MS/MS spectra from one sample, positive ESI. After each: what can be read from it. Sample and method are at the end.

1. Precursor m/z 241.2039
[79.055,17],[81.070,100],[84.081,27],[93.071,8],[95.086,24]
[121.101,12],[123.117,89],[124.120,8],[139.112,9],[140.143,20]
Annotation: Small ions: 140.143 C9H18N+, 84.081 C5H10N+. Often a marker: 84.081 (lysine or pipecolate immonium); isomers are possible. No confident formula. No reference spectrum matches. Eluted at 248 s.

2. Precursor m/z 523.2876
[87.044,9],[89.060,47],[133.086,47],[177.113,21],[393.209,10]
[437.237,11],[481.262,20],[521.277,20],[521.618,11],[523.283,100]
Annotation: Small ions: 133.086 C6H13O3+, 87.044 C4H7O2+. Often a marker: 133.086 (polyethylene glycol unit); isomers are possible. No confident formula. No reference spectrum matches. Eluted at 260 s.

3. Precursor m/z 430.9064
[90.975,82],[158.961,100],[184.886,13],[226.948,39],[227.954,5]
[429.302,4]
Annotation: Reads as inorganic or metal-containing ion. Eluted at 564 s.

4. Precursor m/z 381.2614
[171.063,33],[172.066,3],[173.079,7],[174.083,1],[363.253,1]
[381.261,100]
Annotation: Best ion formula, uncertain: C20H38NaO5+. Eluted at 351 s.
Peak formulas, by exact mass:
  171.063: C6H12NaO4+
  173.079: C6H14NaO4+
  381.261: C20H38NaO5+ (precursor)

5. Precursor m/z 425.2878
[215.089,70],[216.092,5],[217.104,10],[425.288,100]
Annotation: C22H42NaO6+; most likely C22H42O6 as [M+Na]+. No structure assigned. Eluted at 352 s.
Peak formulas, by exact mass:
  215.089: C8H16NaO5+
  217.104: C8H18NaO5+
  425.288: C22H42NaO6+ (precursor)

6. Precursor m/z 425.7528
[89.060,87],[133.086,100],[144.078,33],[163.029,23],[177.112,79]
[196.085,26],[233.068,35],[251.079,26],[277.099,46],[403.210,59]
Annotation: Small ions: 133.086 C6H13O3+, 89.060 C4H9O2+. Often a marker: 133.086 (polyethylene glycol unit), 89.060 (polyethylene glycol unit); isomers are possible. No confident formula. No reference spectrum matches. Eluted at 233 s.

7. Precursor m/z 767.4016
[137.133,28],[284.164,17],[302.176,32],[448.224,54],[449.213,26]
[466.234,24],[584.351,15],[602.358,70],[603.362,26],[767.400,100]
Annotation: C44H55N4O8+; most likely C44H54N4O8 as [M+H]+. No structure assigned. Eluted at 339 s.
Peak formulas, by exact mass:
  137.133: C10H17+
  284.164: C18H22NO2+
  302.176: C18H24NO3+
  466.234: C26H32N3O5+
  584.351: C41H46NO2+
  602.358: C36H48N3O5+
  767.400: C44H55N4O8+ (precursor)

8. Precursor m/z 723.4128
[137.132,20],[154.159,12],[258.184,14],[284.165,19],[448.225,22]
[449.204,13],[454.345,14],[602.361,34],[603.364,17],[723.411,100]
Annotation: C43H55N4O6+; most likely C43H54N4O6 as [M+H]+. No structure assigned. Eluted at 360 s.
Peak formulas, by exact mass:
  137.132: C10H17+
  154.159: C10H20N+
  258.184: C17H24NO+
  284.165: C18H22NO2+
  454.345: C33H44N+
  723.411: C43H55N4O6+ (precursor)

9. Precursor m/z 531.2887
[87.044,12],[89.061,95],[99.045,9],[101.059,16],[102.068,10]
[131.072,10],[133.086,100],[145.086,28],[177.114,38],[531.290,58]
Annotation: Small ions: 145.086 C7H13O3+, 133.086 C6H13O3+, 101.059 C5H9O2+, 87.044 C4H7O2+. Often a marker: 133.086 (polyethylene glycol unit); isomers are possible. No confident formula. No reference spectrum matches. Eluted at 238 s.

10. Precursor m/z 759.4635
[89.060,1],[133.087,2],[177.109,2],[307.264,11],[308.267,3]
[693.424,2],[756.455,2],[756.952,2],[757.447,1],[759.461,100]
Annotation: Small ions: 89.060 C4H9O2+. No confident formula. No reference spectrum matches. Eluted at 393 s.

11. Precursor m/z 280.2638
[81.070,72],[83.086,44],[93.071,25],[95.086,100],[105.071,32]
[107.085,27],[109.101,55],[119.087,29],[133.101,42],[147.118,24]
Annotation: Tentatively the lipid FA 18:2 amide (C18H33NO, [M+H]+). Eluted at 449 s.
Peak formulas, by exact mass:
  81.070: C6H9+
  83.086: C6H11+
  95.086: C7H11+
  107.085: C8H11+
  109.101: C8H13+
  133.101: C10H13+

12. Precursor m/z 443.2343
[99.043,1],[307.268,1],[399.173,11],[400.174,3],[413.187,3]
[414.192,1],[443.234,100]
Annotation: Ion formula C28H31N2O3+; adduct and structure open. Eluted at 343 s.

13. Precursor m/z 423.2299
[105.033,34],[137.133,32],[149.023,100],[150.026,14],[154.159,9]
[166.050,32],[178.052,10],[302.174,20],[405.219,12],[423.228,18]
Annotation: C25H31N2O4+; most likely C25H30N2O4 as [M+H]+. No structure assigned. Likely class: Benzene and substituted derivatives. Eluted at 310 s.
Peak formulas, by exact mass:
  105.033: C7H5O+
  149.023: C8H5O3+
  154.159: C10H20N+
  166.050: C8H8NO3+
  302.174: C18H24NO3+
  423.228: C25H31N2O4+ (precursor)

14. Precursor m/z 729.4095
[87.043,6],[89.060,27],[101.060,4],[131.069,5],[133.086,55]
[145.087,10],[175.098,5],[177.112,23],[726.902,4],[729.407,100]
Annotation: Small ions: 133.086 C6H13O3+, 101.060 C5H9O2+, 89.060 C4H9O2+. Often a marker: 133.086 (polyethylene glycol unit), 89.060 (polyethylene glycol unit); isomers are possible. No confident formula. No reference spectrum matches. Eluted at 257 s.

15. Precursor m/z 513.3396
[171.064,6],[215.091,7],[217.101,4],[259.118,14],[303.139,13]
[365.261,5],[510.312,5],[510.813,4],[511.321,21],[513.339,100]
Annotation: Best ion formula, uncertain: C26H50NaO8+. Eluted at 358 s.

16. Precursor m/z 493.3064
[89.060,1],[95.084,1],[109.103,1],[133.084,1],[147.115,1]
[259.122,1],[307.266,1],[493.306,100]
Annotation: Best ion formula, uncertain: C30H41N2O4+. This scan alone may not settle the call. Eluted at 474 s.

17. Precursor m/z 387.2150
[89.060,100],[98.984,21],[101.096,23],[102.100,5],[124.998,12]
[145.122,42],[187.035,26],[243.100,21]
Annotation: Likely bis[2-(2-butoxyethoxy)ethyl] hydrogen phosphate, CCCCOCCOCCOP(=O)(O)OCCOCCOCCCC (C16H35O8P, [M+H]+). Likely class: Organic phosphoric acids and derivatives. Eluted at 269 s.
Peak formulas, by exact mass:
  89.060: C4H9O2+
  98.984: H4O4P+
  101.096: C6H13O+ (*CCOCCCC)
  145.122: C8H17O2+ (*CCOCCOCCCC)
Candidates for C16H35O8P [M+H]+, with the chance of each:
  bis[2-(2-butoxyethoxy)ethyl] hydrogen phosphate, CCCCOCCOCCOP(=O)(O)OCCOCCOCCCC (0.70)
  none of these (0.30)

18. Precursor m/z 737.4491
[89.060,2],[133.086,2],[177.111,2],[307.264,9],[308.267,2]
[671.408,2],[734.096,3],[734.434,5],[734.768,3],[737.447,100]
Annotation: Small ions: 133.086 C6H13O3+, 89.060 C4H9O2+. Often a marker: 133.086 (polyethylene glycol unit), 89.060 (polyethylene glycol unit); isomers are possible. No confident formula. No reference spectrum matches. Eluted at 390 s.

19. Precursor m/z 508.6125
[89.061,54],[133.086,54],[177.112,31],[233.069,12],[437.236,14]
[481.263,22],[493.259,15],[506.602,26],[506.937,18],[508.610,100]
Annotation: Small ions: 133.086 C6H13O3+. Often a marker: 133.086 (polyethylene glycol unit); isomers are possible. No confident formula. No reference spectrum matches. Eluted at 258 s.

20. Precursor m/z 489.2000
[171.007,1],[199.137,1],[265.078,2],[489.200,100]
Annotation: Best ion formula, uncertain: C26H30N2NaO6+. This scan alone may not settle the call. Eluted at 299 s.
Peak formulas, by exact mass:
  265.078: C10H14N2NaO5+
  489.200: C26H30N2NaO6+ (precursor)

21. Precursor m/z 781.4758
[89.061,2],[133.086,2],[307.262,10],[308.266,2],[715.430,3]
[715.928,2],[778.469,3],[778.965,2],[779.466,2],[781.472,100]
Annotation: Best ion formula, uncertain: C42H69O13+. This scan alone may not settle the call. Eluted at 394 s.

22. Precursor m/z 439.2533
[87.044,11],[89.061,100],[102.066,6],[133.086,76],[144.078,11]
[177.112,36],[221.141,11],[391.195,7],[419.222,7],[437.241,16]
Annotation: Small ions: 133.086 C6H13O3+, 102.066 C3H8N3O+, 87.044 C4H7O2+. Often a marker: 133.086 (polyethylene glycol unit); isomers are possible. No confident formula. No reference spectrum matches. Eluted at 236 s.

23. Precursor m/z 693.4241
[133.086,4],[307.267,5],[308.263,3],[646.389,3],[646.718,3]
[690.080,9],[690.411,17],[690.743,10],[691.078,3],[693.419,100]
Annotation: Small ions: 133.086 C6H13O3+. Often a marker: 133.086 (polyethylene glycol unit); isomers are possible. No confident formula. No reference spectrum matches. Eluted at 390 s.

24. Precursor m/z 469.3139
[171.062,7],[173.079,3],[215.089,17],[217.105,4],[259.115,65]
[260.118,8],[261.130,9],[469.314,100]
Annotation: Tentative formulas, best first: C24H46NaO7+ (72% of fragment height). Top candidate: [M+Na]+ of C24H46O7. Under C24H46NaO7+: fragments: 261.130 C10H22NaO6+, 259.115 C10H20NaO6+, 215.089 C8H16NaO5+, 173.079 C6H14NaO4+, 171.062 C6H12NaO4+. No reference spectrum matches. Eluted at 356 s.

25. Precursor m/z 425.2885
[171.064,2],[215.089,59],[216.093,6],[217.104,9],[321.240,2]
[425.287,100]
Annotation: C22H42NaO6+; most likely C22H42O6 as [M+Na]+. No structure assigned. Eluted at 354 s.
Peak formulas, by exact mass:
  215.089: C8H16NaO5+
  217.104: C8H18NaO5+
  425.287: C22H42NaO6+ (precursor)

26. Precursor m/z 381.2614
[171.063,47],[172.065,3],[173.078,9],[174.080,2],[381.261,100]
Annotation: Best ion formula, uncertain: C20H38NaO5+. Eluted at 350 s.
Peak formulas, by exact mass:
  171.063: C6H12NaO4+
  173.078: C6H14NaO4+
  381.261: C20H38NaO5+ (precursor)

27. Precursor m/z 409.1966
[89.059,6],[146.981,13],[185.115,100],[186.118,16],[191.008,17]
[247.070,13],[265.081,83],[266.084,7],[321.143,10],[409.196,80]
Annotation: Tentatively bis[2-(2-butoxyethoxy)ethyl] hydrogen phosphate, CCCCOCCOCCOP(=O)(O)OCCOCCOCCCC (C16H35O8P, [M+Na]+). Likely class: Organic phosphoric acids and derivatives. Eluted at 270 s.
Peak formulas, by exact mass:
  89.059: C4H9O2+
  146.981: C2H5NaO4P+
  185.115: C8H18NaO3+
  191.008: C4H9NaO5P+
  247.070: C8H17NaO5P+
  265.081: C8H19NaO6P+
  321.143: C12H27NaO6P+ (loss of C4H8O2)
  409.196: C16H35NaO8P+ (precursor)
Candidates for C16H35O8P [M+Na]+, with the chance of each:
  bis[2-(2-butoxyethoxy)ethyl] hydrogen phosphate, CCCCOCCOCCOP(=O)(O)OCCOCCOCCCC (0.69)
  none of these (0.31)

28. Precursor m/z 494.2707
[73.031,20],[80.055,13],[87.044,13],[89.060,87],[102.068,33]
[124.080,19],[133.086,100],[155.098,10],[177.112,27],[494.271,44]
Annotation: Small ions: 133.086 C6H13O3+, 87.044 C4H7O2+. Often a marker: 133.086 (polyethylene glycol unit); isomers are possible. No confident formula. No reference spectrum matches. Eluted at 243 s.

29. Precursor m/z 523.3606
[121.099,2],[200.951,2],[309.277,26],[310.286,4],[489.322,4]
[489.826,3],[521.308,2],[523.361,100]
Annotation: Tentative formulas, best first: C28H52NaO7+ (57% of fragment height). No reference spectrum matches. Eluted at 491 s.

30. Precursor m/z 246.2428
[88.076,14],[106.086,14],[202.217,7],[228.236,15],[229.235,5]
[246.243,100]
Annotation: Ion formula C14H32NO2+; adduct and structure open. Eluted at 278 s.
Peak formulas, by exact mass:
  202.217: C12H28NO+ (loss of C2H4O)
  246.243: C14H32NO2+ (precursor)

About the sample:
Source given for the study: Marine Sediment
Acquired on: impact
Study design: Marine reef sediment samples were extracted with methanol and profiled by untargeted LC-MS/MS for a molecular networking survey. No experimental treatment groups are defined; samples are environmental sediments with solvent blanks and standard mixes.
Sample: material: marine reef sediment; method: C18 RP-UHPLC, positive mode, Bruker maXis Impact; extract: 50% methanol
Study: SEED Sediment Samples Dec 2018
